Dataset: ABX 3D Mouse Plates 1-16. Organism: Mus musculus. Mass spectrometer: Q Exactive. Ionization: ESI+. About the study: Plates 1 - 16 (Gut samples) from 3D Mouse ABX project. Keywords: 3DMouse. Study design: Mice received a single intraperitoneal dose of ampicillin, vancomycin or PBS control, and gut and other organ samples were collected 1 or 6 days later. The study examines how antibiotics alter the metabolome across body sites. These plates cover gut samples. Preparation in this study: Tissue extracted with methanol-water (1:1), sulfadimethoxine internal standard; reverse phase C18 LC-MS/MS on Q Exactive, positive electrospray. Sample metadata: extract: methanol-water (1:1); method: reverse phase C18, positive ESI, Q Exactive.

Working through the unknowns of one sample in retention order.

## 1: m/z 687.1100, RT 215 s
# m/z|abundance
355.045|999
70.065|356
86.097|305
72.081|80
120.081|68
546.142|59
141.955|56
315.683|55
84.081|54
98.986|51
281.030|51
By mass alone: 120.081 C8H10N+, 86.097 C5H12N+, 84.081 C5H10N+, 72.081 C4H10N+, 70.065 C4H8N+.

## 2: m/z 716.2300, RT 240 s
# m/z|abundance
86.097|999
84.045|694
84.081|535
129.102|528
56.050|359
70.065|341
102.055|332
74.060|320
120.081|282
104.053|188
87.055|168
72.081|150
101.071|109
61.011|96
Candidate ion formulas, none certain: C34H42N3O10S2+ 0.13. By mass alone: 129.102 C6H13N2O+, 120.081 C8H10N+, 102.055 C4H8NO2+, 101.071 C4H9N2O+, 87.055 C3H7N2O+, 86.097 C5H12N+, 84.081 C5H10N+, 84.045 C4H6NO+, 74.060 C3H8NO+, 72.081 C4H10N+, 70.065 C4H8N+, 56.050 C3H6N+.

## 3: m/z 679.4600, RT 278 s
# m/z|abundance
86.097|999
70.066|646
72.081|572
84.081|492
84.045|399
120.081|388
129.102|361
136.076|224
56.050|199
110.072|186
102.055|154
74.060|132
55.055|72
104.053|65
By mass alone: 136.076 C8H10NO+, 129.102 C6H13N2O+, 120.081 C8H10N+, 110.072 C5H8N3+, 102.055 C4H8NO2+, 86.097 C5H12N+, 84.081 C5H10N+, 84.045 C4H6NO+, 74.060 C3H8NO+, 72.081 C4H10N+, 70.066 C4H8N+, 56.050 C3H6N+, 55.055 C4H7+.

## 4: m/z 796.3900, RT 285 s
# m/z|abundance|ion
86.097|999|C5H12N+
70.065|839|C4H8N+
84.081|461|C5H10N+
84.045|414|C4H6NO+
72.081|403|C4H10N+
129.102|390|C6H13N2O+
120.081|376|C8H10N+
110.071|342|C5H8N3+
136.076|300|C8H10NO+
56.050|165|C3H6N+
102.055|153|C4H8NO2+
74.060|150|C3H8NO+
159.092|121|C10H11N2+
101.071|100|C4H9N2O+
Tentative composition C36H58N7O11S+. Another ion of the same compound would help confirm this. (p = 0.55)

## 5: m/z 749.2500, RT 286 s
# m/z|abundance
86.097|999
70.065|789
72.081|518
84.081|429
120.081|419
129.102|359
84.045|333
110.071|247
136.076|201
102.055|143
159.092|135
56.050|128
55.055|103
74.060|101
By mass alone: 159.092 C10H11N2+, 136.076 C8H10NO+, 129.102 C6H13N2O+, 120.081 C8H10N+, 110.071 C5H8N3+, 102.055 C4H8NO2+, 86.097 C5H12N+, 84.081 C5H10N+, 84.045 C4H6NO+, 74.060 C3H8NO+, 72.081 C4H10N+, 70.065 C4H8N+, 56.050 C3H6N+, 55.055 C4H7+.

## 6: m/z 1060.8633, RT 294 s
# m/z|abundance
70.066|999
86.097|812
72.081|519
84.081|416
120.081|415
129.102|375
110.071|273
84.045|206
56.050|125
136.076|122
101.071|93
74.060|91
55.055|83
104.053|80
By mass alone: 136.076 C8H10NO+, 129.102 C6H13N2O+, 120.081 C8H10N+, 110.071 C5H8N3+, 101.071 C4H9N2O+, 86.097 C5H12N+, 84.081 C5H10N+, 84.045 C4H6NO+, 74.060 C3H8NO+, 72.081 C4H10N+, 70.066 C4H8N+, 56.050 C3H6N+, 55.055 C4H7+.

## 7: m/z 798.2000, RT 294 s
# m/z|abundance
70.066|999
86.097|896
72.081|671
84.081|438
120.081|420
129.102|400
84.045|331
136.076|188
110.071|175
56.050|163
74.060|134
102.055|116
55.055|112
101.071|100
By mass alone: 136.076 C8H10NO+, 129.102 C6H13N2O+, 120.081 C8H10N+, 110.071 C5H8N3+, 102.055 C4H8NO2+, 101.071 C4H9N2O+, 86.097 C5H12N+, 84.081 C5H10N+, 84.045 C4H6NO+, 74.060 C3H8NO+, 72.081 C4H10N+, 70.066 C4H8N+, 56.050 C3H6N+, 55.055 C4H7+.

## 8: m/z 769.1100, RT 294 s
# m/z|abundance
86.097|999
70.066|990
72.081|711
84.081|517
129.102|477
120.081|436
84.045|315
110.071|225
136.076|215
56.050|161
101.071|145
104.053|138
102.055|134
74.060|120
By mass alone: 136.076 C8H10NO+, 129.102 C6H13N2O+, 120.081 C8H10N+, 110.071 C5H8N3+, 102.055 C4H8NO2+, 101.071 C4H9N2O+, 86.097 C5H12N+, 84.081 C5H10N+, 84.045 C4H6NO+, 74.060 C3H8NO+, 72.081 C4H10N+, 70.066 C4H8N+, 56.050 C3H6N+.

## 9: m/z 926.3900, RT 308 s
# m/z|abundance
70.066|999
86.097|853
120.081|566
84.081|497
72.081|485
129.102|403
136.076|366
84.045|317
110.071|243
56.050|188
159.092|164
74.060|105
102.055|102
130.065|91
By mass alone: 159.092 C10H11N2+, 136.076 C8H10NO+, 130.065 C9H8N+, 129.102 C6H13N2O+, 120.081 C8H10N+, 110.071 C5H8N3+, 102.055 C4H8NO2+, 86.097 C5H12N+, 84.081 C5H10N+, 84.045 C4H6NO+, 74.060 C3H8NO+, 72.081 C4H10N+, 70.066 C4H8N+, 56.050 C3H6N+.

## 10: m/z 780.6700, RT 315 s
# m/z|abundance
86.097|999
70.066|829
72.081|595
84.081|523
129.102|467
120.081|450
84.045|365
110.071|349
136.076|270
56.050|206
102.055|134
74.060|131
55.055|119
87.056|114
By mass alone: 136.076 C8H10NO+, 129.102 C6H13N2O+, 120.081 C8H10N+, 110.071 C5H8N3+, 102.055 C4H8NO2+, 87.056 C3H7N2O+, 86.097 C5H12N+, 84.081 C5H10N+, 84.045 C4H6NO+, 74.060 C3H8NO+, 72.081 C4H10N+, 70.066 C4H8N+, 56.050 C3H6N+, 55.055 C4H7+.

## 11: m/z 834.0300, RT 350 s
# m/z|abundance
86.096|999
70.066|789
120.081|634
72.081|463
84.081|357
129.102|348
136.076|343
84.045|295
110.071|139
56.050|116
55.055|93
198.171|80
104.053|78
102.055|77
By mass alone: 136.076 C8H10NO+, 129.102 C6H13N2O+, 120.081 C8H10N+, 110.071 C5H8N3+, 102.055 C4H8NO2+, 86.096 C5H12N+, 84.081 C5H10N+, 84.045 C4H6NO+, 72.081 C4H10N+, 70.066 C4H8N+, 56.050 C3H6N+, 55.055 C4H7+.

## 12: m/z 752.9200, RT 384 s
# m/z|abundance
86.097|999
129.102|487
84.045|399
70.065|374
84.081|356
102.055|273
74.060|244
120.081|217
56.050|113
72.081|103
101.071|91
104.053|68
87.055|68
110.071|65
By mass alone: 129.102 C6H13N2O+, 120.081 C8H10N+, 110.071 C5H8N3+, 102.055 C4H8NO2+, 101.071 C4H9N2O+, 87.055 C3H7N2O+, 86.097 C5H12N+, 84.081 C5H10N+, 84.045 C4H6NO+, 74.060 C3H8NO+, 72.081 C4H10N+, 70.065 C4H8N+, 56.050 C3H6N+.
